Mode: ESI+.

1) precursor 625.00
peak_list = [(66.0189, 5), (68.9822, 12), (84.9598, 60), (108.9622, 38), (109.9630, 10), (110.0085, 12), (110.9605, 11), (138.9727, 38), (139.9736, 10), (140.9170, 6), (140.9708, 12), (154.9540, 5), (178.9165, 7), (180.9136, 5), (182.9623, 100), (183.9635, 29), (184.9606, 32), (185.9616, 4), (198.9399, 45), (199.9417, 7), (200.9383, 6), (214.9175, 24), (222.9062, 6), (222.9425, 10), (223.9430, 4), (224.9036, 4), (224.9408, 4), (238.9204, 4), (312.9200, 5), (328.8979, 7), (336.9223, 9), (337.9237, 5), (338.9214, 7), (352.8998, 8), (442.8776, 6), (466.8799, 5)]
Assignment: Likely inorganic or metal-containing ion. (p = 0.80). Elutes at 0.4 min.

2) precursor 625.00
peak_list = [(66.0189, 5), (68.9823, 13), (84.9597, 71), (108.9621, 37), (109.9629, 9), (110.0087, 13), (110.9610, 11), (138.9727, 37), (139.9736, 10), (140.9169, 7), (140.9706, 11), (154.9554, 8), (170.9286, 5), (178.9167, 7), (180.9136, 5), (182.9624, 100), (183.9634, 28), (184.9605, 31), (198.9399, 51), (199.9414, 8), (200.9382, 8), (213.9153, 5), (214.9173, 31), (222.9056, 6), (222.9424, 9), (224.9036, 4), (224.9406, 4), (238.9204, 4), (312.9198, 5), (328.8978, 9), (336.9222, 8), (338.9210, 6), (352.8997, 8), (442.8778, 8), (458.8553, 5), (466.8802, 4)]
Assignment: Likely inorganic or metal-containing ion. (p = 0.80). Elutes at 0.4 min.

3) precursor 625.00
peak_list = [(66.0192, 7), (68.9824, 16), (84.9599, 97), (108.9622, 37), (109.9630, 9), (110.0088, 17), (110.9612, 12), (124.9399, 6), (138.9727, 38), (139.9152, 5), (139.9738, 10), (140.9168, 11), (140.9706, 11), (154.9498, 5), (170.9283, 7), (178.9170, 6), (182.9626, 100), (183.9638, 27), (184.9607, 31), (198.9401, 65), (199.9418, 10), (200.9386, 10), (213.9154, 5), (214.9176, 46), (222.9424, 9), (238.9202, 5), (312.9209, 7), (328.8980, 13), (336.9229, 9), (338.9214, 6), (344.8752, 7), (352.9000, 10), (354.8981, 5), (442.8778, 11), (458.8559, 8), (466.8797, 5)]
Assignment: Likely inorganic or metal-containing ion. (p = 0.80). Elutes at 0.4 min.

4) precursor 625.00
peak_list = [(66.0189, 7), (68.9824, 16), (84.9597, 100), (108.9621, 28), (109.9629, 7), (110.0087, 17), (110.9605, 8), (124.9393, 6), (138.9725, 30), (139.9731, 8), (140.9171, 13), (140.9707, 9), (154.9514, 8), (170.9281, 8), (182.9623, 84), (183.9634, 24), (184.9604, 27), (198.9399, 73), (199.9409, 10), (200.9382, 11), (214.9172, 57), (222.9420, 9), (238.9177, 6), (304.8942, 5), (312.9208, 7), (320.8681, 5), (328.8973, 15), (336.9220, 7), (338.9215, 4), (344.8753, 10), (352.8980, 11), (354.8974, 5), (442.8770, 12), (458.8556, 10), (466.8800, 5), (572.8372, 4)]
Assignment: Likely inorganic or metal-containing ion. (p = 0.80). Elutes at 0.4 min.

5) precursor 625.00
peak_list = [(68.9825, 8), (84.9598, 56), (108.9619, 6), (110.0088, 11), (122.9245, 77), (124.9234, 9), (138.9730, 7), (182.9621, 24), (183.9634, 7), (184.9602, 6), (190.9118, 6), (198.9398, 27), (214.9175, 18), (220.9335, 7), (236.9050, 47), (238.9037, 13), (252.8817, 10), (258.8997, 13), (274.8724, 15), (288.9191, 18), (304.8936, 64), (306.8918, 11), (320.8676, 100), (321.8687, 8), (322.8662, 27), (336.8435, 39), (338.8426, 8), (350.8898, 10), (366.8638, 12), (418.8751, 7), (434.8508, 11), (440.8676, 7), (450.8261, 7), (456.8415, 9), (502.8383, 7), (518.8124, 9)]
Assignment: Likely inorganic or metal-containing ion. (p = 0.80). Elutes at 0.4 min.

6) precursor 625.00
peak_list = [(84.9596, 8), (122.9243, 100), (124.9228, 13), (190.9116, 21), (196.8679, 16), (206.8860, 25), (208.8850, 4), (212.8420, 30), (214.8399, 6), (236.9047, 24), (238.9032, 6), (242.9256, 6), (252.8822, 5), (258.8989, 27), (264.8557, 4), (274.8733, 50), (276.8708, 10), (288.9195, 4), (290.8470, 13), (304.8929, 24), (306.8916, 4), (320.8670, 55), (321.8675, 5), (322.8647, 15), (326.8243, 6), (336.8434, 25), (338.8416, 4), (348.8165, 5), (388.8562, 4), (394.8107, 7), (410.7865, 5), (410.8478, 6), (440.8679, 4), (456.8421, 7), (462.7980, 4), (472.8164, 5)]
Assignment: Likely inorganic or metal-containing ion. (p = 0.80). Elutes at 0.4 min.

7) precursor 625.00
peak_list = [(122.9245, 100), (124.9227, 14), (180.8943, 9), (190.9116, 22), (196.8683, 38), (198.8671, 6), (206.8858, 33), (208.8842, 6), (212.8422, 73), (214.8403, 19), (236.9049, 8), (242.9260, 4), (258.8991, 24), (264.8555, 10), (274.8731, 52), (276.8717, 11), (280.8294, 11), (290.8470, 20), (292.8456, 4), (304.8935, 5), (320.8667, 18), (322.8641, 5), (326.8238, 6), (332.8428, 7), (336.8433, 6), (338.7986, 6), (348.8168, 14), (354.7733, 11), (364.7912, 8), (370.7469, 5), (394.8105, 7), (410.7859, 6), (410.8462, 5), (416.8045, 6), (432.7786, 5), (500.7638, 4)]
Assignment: Likely inorganic or metal-containing ion. (p = 0.80). Elutes at 0.4 min.

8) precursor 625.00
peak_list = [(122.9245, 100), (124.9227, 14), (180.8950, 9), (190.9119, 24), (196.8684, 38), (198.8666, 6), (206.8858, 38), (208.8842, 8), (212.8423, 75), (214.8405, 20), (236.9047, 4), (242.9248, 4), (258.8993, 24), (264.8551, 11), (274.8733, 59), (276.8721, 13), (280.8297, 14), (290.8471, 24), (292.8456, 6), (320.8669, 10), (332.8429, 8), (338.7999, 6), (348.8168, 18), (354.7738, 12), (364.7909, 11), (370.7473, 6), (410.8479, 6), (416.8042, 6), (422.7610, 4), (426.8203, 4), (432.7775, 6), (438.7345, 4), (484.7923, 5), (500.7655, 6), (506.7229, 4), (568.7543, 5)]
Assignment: Likely inorganic or metal-containing ion. (p = 0.80). Elutes at 0.4 min.

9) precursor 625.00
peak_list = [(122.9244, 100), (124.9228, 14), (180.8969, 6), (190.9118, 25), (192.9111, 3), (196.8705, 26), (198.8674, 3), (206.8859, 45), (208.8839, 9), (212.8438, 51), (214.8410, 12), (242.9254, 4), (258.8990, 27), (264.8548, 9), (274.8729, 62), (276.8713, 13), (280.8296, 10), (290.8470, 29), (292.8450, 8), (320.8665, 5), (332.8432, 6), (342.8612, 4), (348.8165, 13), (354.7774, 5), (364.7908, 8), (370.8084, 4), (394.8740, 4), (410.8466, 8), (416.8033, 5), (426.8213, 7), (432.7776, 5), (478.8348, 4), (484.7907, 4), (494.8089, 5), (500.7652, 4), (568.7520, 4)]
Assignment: Likely inorganic or metal-containing ion. (p = 0.80). Elutes at 0.4 min.

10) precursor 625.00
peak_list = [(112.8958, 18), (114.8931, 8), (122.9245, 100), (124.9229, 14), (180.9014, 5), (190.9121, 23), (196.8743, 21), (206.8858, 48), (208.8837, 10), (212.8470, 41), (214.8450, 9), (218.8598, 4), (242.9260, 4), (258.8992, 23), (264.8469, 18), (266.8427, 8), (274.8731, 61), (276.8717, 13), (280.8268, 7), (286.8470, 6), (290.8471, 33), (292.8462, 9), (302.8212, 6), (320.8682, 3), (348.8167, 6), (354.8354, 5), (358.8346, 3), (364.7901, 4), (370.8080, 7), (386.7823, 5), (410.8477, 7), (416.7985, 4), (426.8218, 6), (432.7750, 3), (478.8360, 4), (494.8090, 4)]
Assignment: Likely inorganic or metal-containing ion. (p = 0.80). Elutes at 0.4 min.

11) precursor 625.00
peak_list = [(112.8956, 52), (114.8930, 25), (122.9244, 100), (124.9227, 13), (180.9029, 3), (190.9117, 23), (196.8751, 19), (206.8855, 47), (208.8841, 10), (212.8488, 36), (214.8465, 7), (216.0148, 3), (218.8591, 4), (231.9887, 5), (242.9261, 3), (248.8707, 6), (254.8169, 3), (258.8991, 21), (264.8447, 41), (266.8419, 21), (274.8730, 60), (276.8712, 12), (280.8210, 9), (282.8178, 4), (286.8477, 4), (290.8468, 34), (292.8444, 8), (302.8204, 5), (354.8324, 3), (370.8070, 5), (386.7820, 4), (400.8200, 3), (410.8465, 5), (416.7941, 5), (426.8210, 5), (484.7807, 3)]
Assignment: Likely inorganic or metal-containing ion. (p = 0.80). Elutes at 0.4 min.

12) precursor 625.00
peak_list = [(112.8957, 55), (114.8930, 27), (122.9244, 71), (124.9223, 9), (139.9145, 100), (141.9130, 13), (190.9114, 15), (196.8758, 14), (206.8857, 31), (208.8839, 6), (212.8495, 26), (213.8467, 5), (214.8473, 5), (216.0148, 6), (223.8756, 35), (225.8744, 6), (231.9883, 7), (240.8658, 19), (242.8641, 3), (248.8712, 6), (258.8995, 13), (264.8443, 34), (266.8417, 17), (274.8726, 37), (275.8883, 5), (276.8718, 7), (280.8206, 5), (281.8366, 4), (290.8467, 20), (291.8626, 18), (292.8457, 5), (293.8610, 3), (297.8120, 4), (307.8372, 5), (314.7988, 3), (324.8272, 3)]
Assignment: Likely inorganic or metal-containing ion. (p = 0.80). Elutes at 0.4 min.

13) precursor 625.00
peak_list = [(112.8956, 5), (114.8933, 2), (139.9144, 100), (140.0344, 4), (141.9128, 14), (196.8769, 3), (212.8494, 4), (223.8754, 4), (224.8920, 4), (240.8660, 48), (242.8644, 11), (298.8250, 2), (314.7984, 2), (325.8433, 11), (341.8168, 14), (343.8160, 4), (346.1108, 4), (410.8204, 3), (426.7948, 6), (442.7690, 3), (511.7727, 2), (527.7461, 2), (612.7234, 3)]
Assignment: Likely inorganic or metal-containing ion. (p = 0.80). Elutes at 0.4 min.

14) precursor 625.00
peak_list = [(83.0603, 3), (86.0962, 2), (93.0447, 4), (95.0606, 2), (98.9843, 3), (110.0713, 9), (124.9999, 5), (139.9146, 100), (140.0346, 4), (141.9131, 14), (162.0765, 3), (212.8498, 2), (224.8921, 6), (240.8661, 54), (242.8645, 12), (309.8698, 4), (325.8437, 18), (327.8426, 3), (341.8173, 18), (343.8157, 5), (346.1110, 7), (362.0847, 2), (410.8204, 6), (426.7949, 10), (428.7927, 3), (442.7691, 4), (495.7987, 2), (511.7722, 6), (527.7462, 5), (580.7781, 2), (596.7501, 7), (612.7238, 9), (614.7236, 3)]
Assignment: Likely inorganic or metal-containing ion. This scan alone may not settle the call. (p = 0.78). Elutes at 0.4 min.

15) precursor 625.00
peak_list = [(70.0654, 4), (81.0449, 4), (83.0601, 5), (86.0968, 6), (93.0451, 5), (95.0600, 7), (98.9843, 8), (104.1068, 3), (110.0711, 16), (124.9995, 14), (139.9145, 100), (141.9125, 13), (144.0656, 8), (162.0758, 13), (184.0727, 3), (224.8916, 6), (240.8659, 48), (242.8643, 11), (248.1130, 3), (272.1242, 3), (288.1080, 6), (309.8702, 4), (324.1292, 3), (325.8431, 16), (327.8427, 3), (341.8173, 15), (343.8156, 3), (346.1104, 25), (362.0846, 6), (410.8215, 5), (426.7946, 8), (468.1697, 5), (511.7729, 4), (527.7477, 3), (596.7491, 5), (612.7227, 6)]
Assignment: Likely inorganic or metal-containing ion. This scan alone may not settle the call. (p = 0.78). Elutes at 0.4 min.

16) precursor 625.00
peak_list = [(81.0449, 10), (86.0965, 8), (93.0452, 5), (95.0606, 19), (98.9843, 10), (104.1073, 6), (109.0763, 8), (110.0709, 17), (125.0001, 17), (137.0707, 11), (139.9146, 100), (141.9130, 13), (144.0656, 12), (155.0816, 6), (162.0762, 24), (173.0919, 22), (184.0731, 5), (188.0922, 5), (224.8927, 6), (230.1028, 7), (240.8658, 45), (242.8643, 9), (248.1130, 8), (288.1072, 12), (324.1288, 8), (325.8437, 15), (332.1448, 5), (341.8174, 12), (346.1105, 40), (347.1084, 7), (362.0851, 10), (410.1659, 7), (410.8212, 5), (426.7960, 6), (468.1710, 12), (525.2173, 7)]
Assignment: Likely inorganic or metal-containing ion. This scan alone may not settle the call. (p = 0.78). Elutes at 0.4 min.

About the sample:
Source given for the study: cover crops
Preparation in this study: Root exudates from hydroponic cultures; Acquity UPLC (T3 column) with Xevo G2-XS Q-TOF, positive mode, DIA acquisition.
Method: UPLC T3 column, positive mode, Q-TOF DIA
Material: root exudate
Setting: hydroponic
Project: CoverCrop RootExudates LCMS/MS DIA
Tags: cover crops, root exudates
